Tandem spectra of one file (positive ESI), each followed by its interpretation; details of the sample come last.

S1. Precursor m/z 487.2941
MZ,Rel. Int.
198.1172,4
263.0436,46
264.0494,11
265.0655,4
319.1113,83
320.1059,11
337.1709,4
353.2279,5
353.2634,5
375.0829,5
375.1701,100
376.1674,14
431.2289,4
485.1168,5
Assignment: Best ion formula, uncertain: C29H44O4P+. This scan alone may not settle the call. Elutes at 7.1 min.

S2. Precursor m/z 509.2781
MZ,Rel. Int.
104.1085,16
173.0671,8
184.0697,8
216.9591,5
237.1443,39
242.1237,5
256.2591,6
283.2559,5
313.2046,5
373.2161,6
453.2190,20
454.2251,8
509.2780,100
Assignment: Best ion formula, uncertain: C29H43NaO4P+. This ion alone may not settle the call. Elutes at 7.2 min.

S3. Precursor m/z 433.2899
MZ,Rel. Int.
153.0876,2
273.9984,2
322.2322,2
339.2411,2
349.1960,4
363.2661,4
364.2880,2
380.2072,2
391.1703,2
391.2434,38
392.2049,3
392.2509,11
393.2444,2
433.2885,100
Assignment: Losses from the precursor: C3H6 to 391.2434. Ranked ion formulas (unconfirmed): C21H41N2O7+ (score 0.10, explains 58%). Elutes at 7.4 min.

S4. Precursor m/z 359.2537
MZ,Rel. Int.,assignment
97.0679,3,
97.1038,4,
119.0858,4,C9H11+
152.1188,3,
201.0009,3,
301.2163,3,
317.1781,5,
317.2119,27,C18H30NaO3+ (C3H6 lost)
333.2430,5,
339.3295,6,
359.2553,100,C21H36NaO3+ (precursor)
Assignment: Ion C21H36NaO3+, likely [M+Na]+ of C21H36O3; structure open. This scan alone may not settle the call. Elutes at 7.5 min.

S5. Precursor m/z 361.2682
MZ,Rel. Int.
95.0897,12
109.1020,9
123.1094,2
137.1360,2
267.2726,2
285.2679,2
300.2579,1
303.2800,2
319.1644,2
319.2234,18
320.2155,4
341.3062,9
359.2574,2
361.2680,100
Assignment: Losses from the precursor: C3H6 to 319.2234. Fragments with one fitting formula: 109.1020 C8H13+. Elutes at 7.7 min.

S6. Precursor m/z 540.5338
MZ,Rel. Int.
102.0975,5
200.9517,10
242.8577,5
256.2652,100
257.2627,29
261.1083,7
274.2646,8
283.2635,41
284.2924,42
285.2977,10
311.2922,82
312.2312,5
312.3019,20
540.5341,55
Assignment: Best ion formula, uncertain: C34H70NO3+. This scan alone may not settle the call. Elutes at 8.0 min.

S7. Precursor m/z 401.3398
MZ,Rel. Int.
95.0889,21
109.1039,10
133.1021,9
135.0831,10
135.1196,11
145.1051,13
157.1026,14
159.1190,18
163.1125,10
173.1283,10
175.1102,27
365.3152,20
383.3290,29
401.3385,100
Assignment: Fragments with one fitting formula: 157.1026 C12H13+, 133.1021 C10H13+. Elutes at 8.0 min.

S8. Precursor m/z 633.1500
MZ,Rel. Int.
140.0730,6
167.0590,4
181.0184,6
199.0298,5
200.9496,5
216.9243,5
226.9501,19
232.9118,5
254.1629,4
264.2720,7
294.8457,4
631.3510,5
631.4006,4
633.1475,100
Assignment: Likely siloxane background ion. This scan alone may not settle the call. Elutes at 8.2 min.

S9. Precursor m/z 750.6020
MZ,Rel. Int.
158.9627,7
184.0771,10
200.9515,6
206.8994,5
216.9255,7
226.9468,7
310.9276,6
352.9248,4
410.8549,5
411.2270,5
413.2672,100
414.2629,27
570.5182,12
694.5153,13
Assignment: Ranked ion formulas (unconfirmed): C41H85NO8P+ (score 0.27, explains 51%). Elutes at 8.3 min.

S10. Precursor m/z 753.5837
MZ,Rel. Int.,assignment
146.9846,26,C4H4O4P+
147.9859,8,
200.9511,13,
216.9236,10,
226.9559,9,
570.3837,8,
570.5205,100,
571.5176,41,
572.5041,10,C35H67NNaO3+
694.4976,39,
695.4285,10,
695.5181,15,C37H73N2NaO6P+ (C4H10 lost)
696.5211,9,
753.5930,25,C41H83N2NaO6P+ (precursor)
Assignment: A weak lead: SM 36:1;O2, C41H83N2O6P, [M+Na]+. Elutes at 8.4 min.

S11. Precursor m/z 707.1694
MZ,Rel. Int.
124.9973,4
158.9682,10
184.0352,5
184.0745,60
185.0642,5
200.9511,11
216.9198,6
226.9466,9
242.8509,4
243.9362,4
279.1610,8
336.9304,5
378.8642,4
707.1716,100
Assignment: Likely siloxane background ion. This scan alone may not settle the call. Elutes at 8.6 min.

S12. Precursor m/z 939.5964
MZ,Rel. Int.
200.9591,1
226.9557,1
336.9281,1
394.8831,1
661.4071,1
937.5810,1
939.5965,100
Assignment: Best ion formula, uncertain: C51H88O13P+. This scan alone may not settle the call. Elutes at 8.6 min.

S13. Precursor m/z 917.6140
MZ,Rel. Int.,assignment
200.9528,18,
226.9547,18,
259.1670,18,
415.1718,98,C30H23O2+
416.1780,28,
417.1728,15,C26H25O5+
471.2366,100,
527.2958,62,
528.3018,29,
529.3117,13,
563.2086,15,
581.2362,27,C32H37O10+
582.2418,17,
619.3004,20,
Assignment: Tentatively CC(C)(C)c1cc(CCC(=O)OCC(CO)(COC(=O)CCc2cc(C(C)(C)C)c(O)c(C(C)(C)C)c2)COC(=O)CCc2cc(C(C)(C)C)c(O)c(C(C)(C)C)c2)cc(C(C)(C)C)c1O (C56H84O10, [M+H]+). This scan alone may not settle the call. Elutes at 8.6 min.
Possible structures for C56H84O10 [M+H]+ (probability): CC(C)(C)c1cc(CCC(=O)OCC(CO)(COC(=O)CCc2cc(C(C)(C)C)c(O)c(C(C)(C)C)c2)COC(=O)CCc2cc(C(C)(C)C)c(O)c(C(C)(C)C)c2)cc(C(C)(C)C)c1O (0.68); something else (0.32)

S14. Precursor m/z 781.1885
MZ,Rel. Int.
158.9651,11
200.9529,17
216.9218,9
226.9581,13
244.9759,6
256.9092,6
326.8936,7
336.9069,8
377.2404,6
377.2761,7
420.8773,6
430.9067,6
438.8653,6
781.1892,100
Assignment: Likely siloxane background ion. This scan alone may not settle the call. Elutes at 9.0 min.

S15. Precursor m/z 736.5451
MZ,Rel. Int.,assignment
135.0067,8,C5H4NaO3+
158.9664,19,
184.0694,15,
200.9513,29,
216.9190,7,
226.9510,39,
237.1470,11,C12H22NaO3+
263.1586,14,
270.9736,9,
336.9276,8,
454.2932,100,
455.2544,10,
455.2991,34,
736.5527,62,C44H75NNaO6+ (precursor)
Assignment: Ion C44H75NNaO6+, likely [M+Na]+ of C44H75NO6; structure open. This scan alone may not settle the call. Elutes at 9.0 min.
Possible structures for C44H75NO6 [M+Na]+ (probability): CCCCCCCCC=CCCCCCCCC(=O)OC1CCC2(C)C(CCC3C2CC(O)C2(C)C(C(C)CCC(=O)NCC(=O)O)CCC32)C1 (in silico) (0.10); CCCCCCCCC=CCCCCCCCC(=O)OC1CC2CC(O)CCC2(C)C2CCC3(C)C(C(C)CCC(=O)NCC(=O)O)CCC3C12 (in silico) (0.03); something else (0.87)

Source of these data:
Source given for the study: animalia
Acquired on: maXis
Preparation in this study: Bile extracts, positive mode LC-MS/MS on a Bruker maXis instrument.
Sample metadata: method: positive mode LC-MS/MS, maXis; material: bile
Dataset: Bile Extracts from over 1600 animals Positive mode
